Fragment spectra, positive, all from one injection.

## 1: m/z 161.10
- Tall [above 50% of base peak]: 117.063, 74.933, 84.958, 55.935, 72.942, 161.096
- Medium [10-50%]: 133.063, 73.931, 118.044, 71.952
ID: Reads as inorganic or metal-containing ion. A better scan would help confirm this. (p = 0.78). It comes off at 6.2 min.

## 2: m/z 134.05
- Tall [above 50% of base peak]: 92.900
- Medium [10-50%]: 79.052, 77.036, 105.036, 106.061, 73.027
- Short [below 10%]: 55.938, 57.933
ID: Reads as inorganic or metal-containing ion. A better scan would help confirm this. (p = 0.78). It comes off at 6.2 min.

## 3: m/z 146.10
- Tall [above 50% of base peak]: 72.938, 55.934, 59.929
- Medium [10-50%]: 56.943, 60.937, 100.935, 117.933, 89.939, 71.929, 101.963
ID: Reads as inorganic or metal-containing ion. (p = 0.80). It comes off at 6.2 min.

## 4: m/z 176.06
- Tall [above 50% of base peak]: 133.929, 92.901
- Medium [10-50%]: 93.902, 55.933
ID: Reads as inorganic or metal-containing ion. A better scan would help confirm this. (p = 0.78). It comes off at 6.2 min.

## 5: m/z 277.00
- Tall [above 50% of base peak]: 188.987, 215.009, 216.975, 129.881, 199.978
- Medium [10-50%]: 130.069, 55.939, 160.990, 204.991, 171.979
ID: Reads as inorganic or metal-containing ion. A better scan would help confirm this. (p = 0.78). It comes off at 6.2 min.

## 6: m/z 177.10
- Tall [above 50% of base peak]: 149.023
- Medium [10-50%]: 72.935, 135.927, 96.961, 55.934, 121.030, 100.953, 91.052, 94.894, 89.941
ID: Reads as inorganic or metal-containing ion. A better scan would help confirm this. (p = 0.78). It comes off at 6.2 min.

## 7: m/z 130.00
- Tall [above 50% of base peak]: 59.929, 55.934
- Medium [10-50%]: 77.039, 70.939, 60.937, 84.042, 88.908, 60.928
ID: Reads as inorganic or metal-containing ion. (p = 0.80). It comes off at 6.2 min.

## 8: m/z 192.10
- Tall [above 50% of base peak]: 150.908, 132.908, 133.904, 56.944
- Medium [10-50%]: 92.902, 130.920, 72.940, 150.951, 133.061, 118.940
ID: Reads as inorganic or metal-containing ion. (p = 0.80) The spectrum may be mixed. It comes off at 6.2 min.

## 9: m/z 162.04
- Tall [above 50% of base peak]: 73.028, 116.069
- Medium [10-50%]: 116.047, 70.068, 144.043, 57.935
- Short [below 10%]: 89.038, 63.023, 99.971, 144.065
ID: No confident match or formula. It comes off at 6.2 min.

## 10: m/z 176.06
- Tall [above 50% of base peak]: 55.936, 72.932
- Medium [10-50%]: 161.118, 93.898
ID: Reads as inorganic or metal-containing ion. A better scan would help confirm this. (p = 0.78). It comes off at 6.2 min.

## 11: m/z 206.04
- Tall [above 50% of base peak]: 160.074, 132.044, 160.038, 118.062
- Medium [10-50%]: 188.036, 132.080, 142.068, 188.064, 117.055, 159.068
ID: Reads as siloxane background ion. A better scan would help confirm this. (p = 0.93). It comes off at 6.2 min.

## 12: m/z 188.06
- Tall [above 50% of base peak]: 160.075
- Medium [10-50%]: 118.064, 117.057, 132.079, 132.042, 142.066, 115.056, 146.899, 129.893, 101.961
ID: Reads as inorganic or metal-containing ion. A better scan would help confirm this. (p = 0.78). It comes off at 6.2 min.

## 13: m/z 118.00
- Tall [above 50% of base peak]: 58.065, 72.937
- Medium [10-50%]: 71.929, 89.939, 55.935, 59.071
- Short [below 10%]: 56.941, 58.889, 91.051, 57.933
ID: Reads as inorganic or metal-containing ion. (p = 0.80). It comes off at 6.2 min.

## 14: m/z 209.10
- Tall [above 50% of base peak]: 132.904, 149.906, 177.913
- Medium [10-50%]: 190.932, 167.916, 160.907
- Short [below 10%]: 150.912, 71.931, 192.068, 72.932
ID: Reads as inorganic or metal-containing ion. (p = 0.80). It comes off at 6.2 min.

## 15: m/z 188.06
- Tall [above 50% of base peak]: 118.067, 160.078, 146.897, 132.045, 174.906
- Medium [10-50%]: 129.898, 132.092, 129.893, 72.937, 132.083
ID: Reads as inorganic or metal-containing ion. A better scan would help confirm this. (p = 0.78). It comes off at 6.2 min.

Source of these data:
Mass spectrometer: ABI Sciex 5600 TripleTOF
Study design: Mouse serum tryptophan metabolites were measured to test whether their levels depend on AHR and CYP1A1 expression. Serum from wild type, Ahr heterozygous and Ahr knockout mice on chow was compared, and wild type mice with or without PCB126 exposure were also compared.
Run type: standard
Run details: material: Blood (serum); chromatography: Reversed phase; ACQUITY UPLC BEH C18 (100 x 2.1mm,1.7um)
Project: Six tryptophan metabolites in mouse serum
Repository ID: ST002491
